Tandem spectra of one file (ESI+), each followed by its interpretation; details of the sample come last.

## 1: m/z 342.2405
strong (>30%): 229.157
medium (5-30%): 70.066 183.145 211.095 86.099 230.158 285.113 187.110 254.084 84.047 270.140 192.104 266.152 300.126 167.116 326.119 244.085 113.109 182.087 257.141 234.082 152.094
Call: [M+H]+ of C17H31N3O4; a weak lead is diprotin A, CCC(C)C(N)C(=O)N1CCCC1C(=O)NC(C(=O)O)C(C)CC or something close to it. Confidence 0.58. It comes off at 2.4 min.
Peaks: 211.095: C11H15O4+; 167.116: C9H15N2O+; 113.109: C6H13N2+; 70.066: C4H8N+
Chance of each structure for C17H31N3O4 [M+H]+: diprotin A, CCC(C)C(N)C(=O)N1CCCC1C(=O)NC(C(=O)O)C(C)CC 0.32; none of these 0.68

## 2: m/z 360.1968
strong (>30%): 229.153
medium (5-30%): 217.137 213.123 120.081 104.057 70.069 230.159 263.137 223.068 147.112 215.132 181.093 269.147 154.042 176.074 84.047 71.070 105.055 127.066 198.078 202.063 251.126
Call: Tentative composition C16H30N3O4S+. This scan alone may not settle the call. Confidence 0.68. It comes off at 2.4 min.
Peaks: 269.147: C13H21N2O4+ (C3H9NS lost); 263.137: C14H19N2O3+ (C2H11NOS lost); 251.126: C14H19O4+; 229.153: C11H21N2O3+; 217.137: C10H21N2OS+; 213.123: C10H17N2O3+; 202.063: C7H12N3O2S+; 176.074: C7H14NO2S+; 147.112: C6H15N2O2+; 120.081: C8H10N+; 105.055: C4H9O3+
Chance of each structure for C16H29N3O4S [M+H]+: Met-Pro-Ile, CCC(C)C(NC(=O)C1CCCN1C(=O)C(N)CCSC)C(=O)O 0.25; Met-Pro-Leu, CSCCC(N)C(=O)N1CCCC1C(=O)NC(CC(C)C)C(=O)O 0.06; CSCCC(N)C(=O)N1CCC(C(=O)NC(C(=O)O)C(C)C)CC1 0.03; none of these 0.66

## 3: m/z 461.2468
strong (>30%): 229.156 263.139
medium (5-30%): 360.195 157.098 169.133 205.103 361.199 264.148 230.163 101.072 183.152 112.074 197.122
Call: C20H37N4O6S+; most likely C20H36N4O6S as [M+H]+. No structure assigned. Class: Carboxylic acids and derivatives. This scan alone may not settle the call. Confidence 0.84. It comes off at 2.4 min.
Peaks: 264.148: C17H18N3+; 263.139: C14H19N2O3+; 230.163: C14H20N3+; 229.156: C11H21N2O3+; 169.133: C9H17N2O+; 157.098: C7H13N2O2+; 101.072: C4H9N2O+
Chance of each structure for C20H36N4O6S [M+H]+: CCC(C)C(NC(=O)C1CCCN1C(=O)C(CCSC)NC(=O)C(N)C(C)O)C(=O)O (in silico) 0.09; CSCCC(NC(=O)C(N)C(C)O)C(=O)N1CCCC1C(=O)NC(CC(C)C)C(=O)O (in silico) 0.04; none of these 0.87

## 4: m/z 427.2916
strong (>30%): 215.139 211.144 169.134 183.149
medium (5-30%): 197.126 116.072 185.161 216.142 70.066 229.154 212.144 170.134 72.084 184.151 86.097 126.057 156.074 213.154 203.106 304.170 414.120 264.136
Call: C21H39N4O5+; most likely C21H38N4O5 as [M+H]+. No structure assigned. Class: Polypeptides. Confidence 0.90. It comes off at 2.4 min.
Peaks: 229.154: C11H21N2O3+; 215.139: C10H19N2O3+; 211.144: C11H19N2O2+; 203.106: C13H15O2+; 197.126: C5H17N4O4+; 183.149: C10H19N2O+; 169.134: C9H17N2O+; 116.072: C5H10NO2+; 86.097: C5H12N+; 70.066: C4H8N+
Chance of each structure for C21H38N4O5 [M+H]+: CC(C)CC(NC(=O)C(N)C(C)C)C(=O)N1CCCC1C(=O)NC(C(=O)O)C(C)C 0.23; CCC(C)C(NC(=O)C(N)C(C)C)C(=O)N1CCCC1C(=O)NC(C(=O)O)C(C)C (in silico) 0.09; none of these 0.68

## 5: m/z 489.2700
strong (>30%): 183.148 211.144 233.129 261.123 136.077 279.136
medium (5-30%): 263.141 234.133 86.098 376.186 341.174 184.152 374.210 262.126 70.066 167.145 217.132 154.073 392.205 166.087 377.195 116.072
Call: [M+H]+ of C25H36N4O6; a weak lead is CC(C)CC(N)C(=O)N1CCCC1C(=O)NC(Cc1ccc(O)cc1)C(=O)N1CCCC1C(=O)O or something close to it. Class: Polypeptides. This scan alone may not settle the call. Confidence 0.52. It comes off at 2.4 min.
Peaks: 392.205: C21H30NO6+ (C4H7N3 lost); 374.210: C20H28N3O4+; 261.123: C14H17N2O3+; 233.129: C13H17N2O2+; 211.144: C11H19N2O2+; 183.148: C10H19N2O+; 166.087: C9H12NO2+; 136.077: C8H10NO+; 116.072: C5H10NO2+; 86.098: C5H12N+; 70.066: C4H8N+
Chance of each structure for C25H36N4O6 [M+H]+: CC(C)CC(N)C(=O)N1CCCC1C(=O)NC(Cc1ccc(O)cc1)C(=O)N1CCCC1C(=O)O 0.30; CCC(C)C(N)C(=O)N1CCCC1C(=O)NC(Cc1ccc(O)cc1)C(=O)N1CCCC1C(=O)O (in silico) 0.05; none of these 0.65

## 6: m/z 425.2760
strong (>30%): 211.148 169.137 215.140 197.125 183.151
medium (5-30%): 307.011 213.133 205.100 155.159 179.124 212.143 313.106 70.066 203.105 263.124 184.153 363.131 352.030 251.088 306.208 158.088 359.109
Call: C21H37N4O5+; most likely C21H36N4O5 as [M+H]+. No structure assigned. This scan alone may not settle the call. Confidence 0.87. It comes off at 2.4 min.
Peaks: 306.208: C18H28NO3+; 215.140: C10H19N2O3+; 213.133: C9H17N4O2+; 212.143: C15H18N+; 211.148: C16H19+; 205.100: C16H13+; 197.125: C5H17N4O4+; 183.151: C10H19N2O+; 70.066: C4H8N+
Chance of each structure for C21H36N4O5 [M+H]+: CC(C)CC(N)C(=O)N1CCCC1C(=O)NC(C(=O)N1CCCC1C(=O)O)C(C)C (in silico) 0.12; CCC(C)C(N)C(=O)N1CCCC1C(=O)NC(C(=O)N1CCCC1C(=O)O)C(C)C (in silico) 0.04; none of these 0.84

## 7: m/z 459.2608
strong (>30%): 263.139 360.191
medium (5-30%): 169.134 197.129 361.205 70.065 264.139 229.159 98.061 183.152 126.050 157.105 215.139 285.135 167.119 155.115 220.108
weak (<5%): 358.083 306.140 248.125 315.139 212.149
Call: C24H35N4O5+; most likely C24H34N4O5 as [M+H]+. No structure assigned. Class: Polypeptides. Confidence 0.88. It comes off at 2.4 min.
Peaks: 360.191: C19H26N3O4+ (C5H9NO lost); 315.139: C22H19O2+; 285.135: C15H17N4O2+; 264.139: C18H18NO+; 263.139: C14H19N2O3+; 248.125: C9H18N3O5+; 229.159: C16H21O+; 220.108: C11H14N3O2+; 215.139: C10H19N2O3+; 197.129: C10H17N2O2+; 169.134: C9H17N2O+; 167.119: C9H15N2O+; 98.061: C5H8NO+; 70.065: C4H8N+
Chance of each structure for C24H34N4O5 [M+H]+: CC(C)C(N)C(=O)N1CCCC1C(=O)N1CCCC1C(=O)NC(Cc1ccccc1)C(=O)O (in silico) 0.19; none of these 0.81

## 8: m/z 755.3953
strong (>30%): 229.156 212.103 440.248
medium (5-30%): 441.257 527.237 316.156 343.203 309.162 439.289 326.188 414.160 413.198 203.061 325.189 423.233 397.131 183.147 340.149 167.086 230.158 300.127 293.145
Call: C33H55N8O12+; most likely C33H54N8O12 as [M+H]+. No structure assigned. Confidence 0.85. It comes off at 2.5 min.
Peaks: 229.156: C11H21N2O3+; 212.103: C9H14N3O3+; 167.086: C13H11+

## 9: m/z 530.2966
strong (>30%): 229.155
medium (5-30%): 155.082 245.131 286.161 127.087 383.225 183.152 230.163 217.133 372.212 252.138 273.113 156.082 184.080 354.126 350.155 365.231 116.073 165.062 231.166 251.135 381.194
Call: [M+H]+ of C27H39N5O6; a weak lead is CCC(C)C(NC(=O)C1CCCN1C(=O)CNC(=O)C1CCCN1C(=O)C(N)Cc1ccccc1)C(=O)O or something close to it. Class: Polypeptides. This scan alone may not settle the call. Confidence 0.51. It comes off at 2.5 min.
Peaks: 372.212: C17H30N3O6+; 286.161: C21H20N+; 252.138: C17H18NO+; 251.135: C8H19N4O5+; 229.155: C11H21N2O3+; 217.133: C13H17N2O+; 156.082: C11H10N+; 155.082: C7H11N2O2+; 127.087: C6H11N2O+
Chance of each structure for C27H39N5O6 [M+H]+: CCC(C)C(NC(=O)C1CCCN1C(=O)CNC(=O)C1CCCN1C(=O)C(N)Cc1ccccc1)C(=O)O 0.29; CC(C)CC(NC(=O)C1CCCN1C(=O)CNC(=O)C1CCCN1C(=O)C(N)Cc1ccccc1)C(=O)O (in silico) 0.07; CCC(C)C(NC(=O)C1CCCN1C(=O)C(Cc1ccccc1)NC(=O)C1CCCN1C(=O)CN)C(=O)O 0.03; none of these 0.61

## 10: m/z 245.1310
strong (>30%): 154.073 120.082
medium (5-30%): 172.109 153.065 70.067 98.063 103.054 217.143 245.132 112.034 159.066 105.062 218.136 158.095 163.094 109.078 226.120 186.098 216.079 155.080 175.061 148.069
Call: C14H17N2O2+; most likely C14H16N2O2 as [M+H]+. No structure assigned. This scan alone may not settle the call. Confidence 0.75. It comes off at 2.5 min.
Peaks: 158.095: C11H12N+ (C3H5NO2 lost); 155.080: C7H11N2O2+ (C7H6 lost); 153.065: C7H9N2O2+ (C7H8 lost); 120.082: C8H10N+; 103.054: C8H7+
Chance of each structure: cyclo(L-Phe-D-Pro), O=C1NC(Cc2ccccc2)C(=O)N2CCCC12 as [M+H]+ 0.27; Prolylyphenylalanine, O=C(O)C(Cc1ccccc1)NC(=O)C1CCCN1 as [M+H-H2O]+ 0.03; none of these 0.70

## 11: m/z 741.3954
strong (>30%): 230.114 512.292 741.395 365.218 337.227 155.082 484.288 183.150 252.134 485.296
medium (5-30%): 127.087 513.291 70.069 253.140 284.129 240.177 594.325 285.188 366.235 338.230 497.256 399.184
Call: [M+H]+ of C36H52N8O9; a weak lead is CCC(C)C(NC(=O)C1CCCN1C(=O)CNC(=O)C1CCCN1C(=O)C(N)Cc1ccccc1)C(=O)N1CCCC1C(=O)NC(CC(N)=O)C(=O)O or something close to it. Confidence 0.60. It comes off at 2.6 min.
Peaks: 741.395: C36H53N8O9+ (precursor); 285.188: C8H25N6O5+; 252.134: C12H18N3O3+; 183.150: C10H19N2O+; 155.082: C7H11N2O2+; 127.087: C6H11N2O+
Chance of each structure for C36H52N8O9 [M+H]+: CCC(C)C(NC(=O)C1CCCN1C(=O)CNC(=O)C1CCCN1C(=O)C(N)Cc1ccccc1)C(=O)N1CCCC1C(=O)NC(CC(N)=O)C(=O)O 0.60; CC(C)CC(NC(=O)C1CCCN1C(=O)CNC(=O)C1CCCN1C(=O)C(N)Cc1ccccc1)C(=O)N1CCCC1C(=O)NC(CC(N)=O)C(=O)O (in silico) 0.03; none of these 0.37

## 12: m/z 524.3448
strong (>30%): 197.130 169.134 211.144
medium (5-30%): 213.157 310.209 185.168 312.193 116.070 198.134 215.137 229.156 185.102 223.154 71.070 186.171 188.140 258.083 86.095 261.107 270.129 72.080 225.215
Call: [M+H]+ of C26H45N5O6; a weak lead is CC(C)CC(NC(=O)C(N)C(C)C)C(=O)N1CCCC1C(=O)NC(C(=O)N1CCCC1C(=O)O)C(C)C or something close to it. Class: Polypeptides. This scan alone may not settle the call. Confidence 0.51. It comes off at 2.6 min.
Peaks: 312.193: C15H26N3O4+; 270.129: C20H16N+; 261.107: C10H17N2O6+; 258.083: C8H12N5O5+; 211.144: C11H19N2O2+; 188.140: C8H18N3O2+; 185.102: C7H13N4O2+; 169.134: C9H17N2O+; 116.070: C5H10NO2+; 86.095: C5H12N+; 72.080: C4H10N+
Chance of each structure for C26H45N5O6 [M+H]+: CC(C)CC(NC(=O)C(N)C(C)C)C(=O)N1CCCC1C(=O)NC(C(=O)N1CCCC1C(=O)O)C(C)C 0.51; CCC(C)C(NC(=O)C(N)C(C)C)C(=O)N1CCCC1C(=O)NC(C(=O)N1CCCC1C(=O)O)C(C)C (in silico) 0.03; none of these 0.46

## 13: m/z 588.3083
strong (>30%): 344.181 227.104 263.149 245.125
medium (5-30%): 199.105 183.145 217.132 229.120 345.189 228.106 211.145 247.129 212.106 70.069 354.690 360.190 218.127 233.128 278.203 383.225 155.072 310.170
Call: C29H42N5O8+; most likely C29H41N5O8 as [M+H]+. No structure assigned. This scan alone may not settle the call. Confidence 0.82. It comes off at 2.6 min.
Peaks: 247.129: C10H19N2O5+; 245.125: C9H17N4O4+; 233.128: C13H17N2O2+; 217.132: C13H17N2O+; 212.106: C14H14NO+; 211.145: C11H19N2O2+

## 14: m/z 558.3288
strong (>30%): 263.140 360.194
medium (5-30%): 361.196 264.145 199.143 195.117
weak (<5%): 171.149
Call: Likely CC(C)C(N)C(=O)NC(C(=O)N1CCCC1C(=O)N1CCCC1C(=O)NC(Cc1ccccc1)C(=O)O)C(C)C or a close isomer (C29H43N5O6, [M+H]+). Class: Polypeptides. Confidence 0.77. It comes off at 2.6 min.
Peaks: 360.194: C19H26N3O4+; 199.143: C10H19N2O2+; 195.117: C15H15+; 171.149: C9H19N2O+
Chance of each structure for C29H43N5O6 [M+H]+: CC(C)C(N)C(=O)NC(C(=O)N1CCCC1C(=O)N1CCCC1C(=O)NC(Cc1ccccc1)C(=O)O)C(C)C 0.77; none of these 0.23

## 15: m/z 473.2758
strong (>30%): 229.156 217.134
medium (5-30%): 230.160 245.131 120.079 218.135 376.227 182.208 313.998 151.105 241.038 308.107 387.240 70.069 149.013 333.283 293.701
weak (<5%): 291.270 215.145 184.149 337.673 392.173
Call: C25H37N4O5+; most likely C25H36N4O5 as [M+H]+. No structure assigned. Class: Polypeptides. This scan alone may not settle the call. Confidence 0.85. It comes off at 2.8 min.
Peaks: 387.240: C21H31N4O3+ (C4H6O2 lost); 217.134: C13H17N2O+; 215.145: C15H19O+; 120.079: C8H10N+
Chance of each structure for C25H36N4O5 [M+H]+: CCC(C)C(NC(=O)C1CCCN1C(=O)C(Cc1ccccc1)NC(=O)C1CCCN1)C(=O)O (in silico) 0.15; CC(C)CC(NC(=O)C1CCCN1C(=O)C(Cc1ccccc1)NC(=O)C1CCCN1)C(=O)O (in silico) 0.03; none of these 0.82

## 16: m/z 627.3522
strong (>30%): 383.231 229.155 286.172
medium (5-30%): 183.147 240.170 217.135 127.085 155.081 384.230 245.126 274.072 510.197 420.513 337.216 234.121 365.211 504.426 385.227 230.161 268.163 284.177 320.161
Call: C32H47N6O7+; most likely C32H46N6O7 as [M+H]+. No structure assigned. Confidence 0.75. It comes off at 2.9 min.
Peaks: 286.172: C8H24N5O6+; 284.177: C17H22N3O+; 240.170: C12H22N3O2+; 229.155: C11H21N2O3+; 217.135: C13H17N2O+; 155.081: C7H11N2O2+
Chance of each structure for C32H46N6O7 [M+H]+: Isoleucine, L-prolyl-phenylalanyl-prolylglycyl-prolyl-, CCC(C)C(NC(=O)C1CCCN1C(=O)CNC(=O)C1CCCN1C(=O)C(Cc1ccccc1)NC(=O)C1CCCN1)C(=O)O 0.45; none of these 0.55

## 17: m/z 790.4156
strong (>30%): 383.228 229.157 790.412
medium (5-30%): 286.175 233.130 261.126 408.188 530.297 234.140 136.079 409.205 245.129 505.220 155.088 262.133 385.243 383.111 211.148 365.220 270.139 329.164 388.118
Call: [M+H]+ of C41H55N7O9; a weak lead is CCC(C)C(NC(=O)C1CCCN1C(=O)CNC(=O)C1CCCN1C(=O)C(Cc1ccccc1)NC(=O)C1CCCN1C(=O)C(N)Cc1ccc(O)cc1)C(=O)O or something close to it. Confidence 0.63. It comes off at 2.9 min.
Peaks: 790.412: C41H56N7O9+ (precursor); 270.139: C7H20N5O6+; 245.129: C14H17N2O2+; 211.148: C16H19+
Chance of each structure for C41H55N7O9 [M+H]+: CCC(C)C(NC(=O)C1CCCN1C(=O)CNC(=O)C1CCCN1C(=O)C(Cc1ccccc1)NC(=O)C1CCCN1C(=O)C(N)Cc1ccc(O)cc1)C(=O)O 0.63; none of these 0.37

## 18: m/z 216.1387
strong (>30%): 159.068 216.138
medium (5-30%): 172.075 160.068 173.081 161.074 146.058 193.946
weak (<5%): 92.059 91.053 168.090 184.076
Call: [M+H]+ of C14H17NO; best candidate, uncertain: Pseudane V, CCCCCc1cc(=O)c2ccccc2[nH]1. Class: Quinolines and derivatives. Confidence 0.53. It comes off at 3.2 min.
Peaks: 216.138: C14H18NO+ (precursor); 172.075: C11H10NO+ (C3H8 lost); 91.053: C7H7+
Chance of each structure for C14H17NO [M+H]+: Pseudane V, CCCCCc1cc(=O)c2ccccc2[nH]1 0.53; 2-isopentylquinoline-4-one, CC(C)CCc1cc(=O)c2ccccc2[nH]1 0.10; none of these 0.37

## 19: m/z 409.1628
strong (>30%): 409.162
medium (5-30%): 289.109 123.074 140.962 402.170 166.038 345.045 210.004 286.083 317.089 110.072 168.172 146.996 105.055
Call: Composition C22H26NaO6+; not identified further. Another ion of the same compound would help confirm this. It comes off at 4.0 min.

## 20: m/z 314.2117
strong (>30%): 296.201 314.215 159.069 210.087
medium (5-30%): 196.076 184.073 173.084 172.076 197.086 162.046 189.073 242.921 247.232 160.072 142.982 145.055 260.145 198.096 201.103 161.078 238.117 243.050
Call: Tentative composition C20H28NO2+. Confidence 0.86. It comes off at 4.1 min.
Peaks: 296.201: C20H26NO+ (H2O lost); 172.076: C11H10NO+
Chance of each structure for C20H27NO2 [M+H]+: Oxilorphan, Oc1ccc2c(c1)C13CCCCC1(O)C(C2)N(CC1CC1)CC3 0.10; none of these 0.90

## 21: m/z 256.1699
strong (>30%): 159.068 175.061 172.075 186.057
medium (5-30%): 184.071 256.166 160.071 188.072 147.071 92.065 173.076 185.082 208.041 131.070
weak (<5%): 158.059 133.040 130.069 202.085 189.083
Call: Tentative composition C17H22NO+. Class: Quinolines and derivatives. This scan alone may not settle the call. Confidence 0.90. It comes off at 4.2 min.
Peaks: 172.075: C11H10NO+ (C6H12 lost); 158.059: C10H8NO+ (C7H14 lost)

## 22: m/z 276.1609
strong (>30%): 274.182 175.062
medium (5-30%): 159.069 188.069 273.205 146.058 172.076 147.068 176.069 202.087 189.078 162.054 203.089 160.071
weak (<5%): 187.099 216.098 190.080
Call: Tentative composition C16H22NO3+. This scan alone may not settle the call. Confidence 0.67. It comes off at 4.2 min.
Peaks: 202.087: C12H12NO2+ (C4H10O lost); 188.069: C11H10NO2+ (C5H12O lost); 176.069: C10H10NO2+; 172.076: C11H10NO+; 162.054: C9H8NO2+
Chance of each structure: 2-heptyl-1,3-dihydroxyquinolin-4-one, CCCCCCCc1c(O)c(=O)c2ccccc2n1O as [M+H]+ 0.09; 1-hydroxy-2-(7-hydroxyheptyl)quinolin-1-ium-4-ol, OCCCCCCCc1cc(O)c2ccccc2[n+]1O as [M+H]+ 0.07; 3-hydroxy-2-(7-hydroxyheptyl)-1H-quinolin-4-one, OCCCCCCCc1nc2ccccc2c(O)c1O as [M+H]+ (in silico) 0.07; none of these 0.77

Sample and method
Organism: Pseudomonas aeruginosa
Mass spectrometer: microTOF LC
Preparation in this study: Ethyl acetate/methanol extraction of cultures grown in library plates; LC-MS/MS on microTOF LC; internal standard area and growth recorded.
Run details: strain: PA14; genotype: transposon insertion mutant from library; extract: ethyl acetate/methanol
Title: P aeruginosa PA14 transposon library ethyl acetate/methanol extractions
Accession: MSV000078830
